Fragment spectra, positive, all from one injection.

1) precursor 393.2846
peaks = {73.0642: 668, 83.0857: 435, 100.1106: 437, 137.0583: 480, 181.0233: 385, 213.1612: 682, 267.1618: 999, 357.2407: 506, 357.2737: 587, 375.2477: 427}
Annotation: Low-mass fragments fit 83.0857 C6H11+. No formula scored well. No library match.

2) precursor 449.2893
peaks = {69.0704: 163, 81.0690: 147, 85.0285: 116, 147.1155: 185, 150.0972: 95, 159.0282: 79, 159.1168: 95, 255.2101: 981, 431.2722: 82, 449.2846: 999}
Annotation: Low-mass fragments fit 159.1168 C12H15+, 85.0285 C4H5O2+, 69.0704 C5H9+. No formula scored well. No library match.

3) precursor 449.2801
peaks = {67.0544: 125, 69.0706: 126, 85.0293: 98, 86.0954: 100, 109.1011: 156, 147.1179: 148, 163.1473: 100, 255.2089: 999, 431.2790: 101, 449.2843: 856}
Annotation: Low-mass fragments fit 109.1011 C8H13+, 86.0954 C5H12N+, 85.0293 C4H5O2+, 69.0706 C5H9+, 67.0544 C5H7+. No formula scored well. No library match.

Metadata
Organism or sample type: Homo sapiens
Acquired on: 6545 Q-TOF LC/MS
Project: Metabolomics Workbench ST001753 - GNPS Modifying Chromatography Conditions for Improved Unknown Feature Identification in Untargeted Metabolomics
Keywords: GNPS
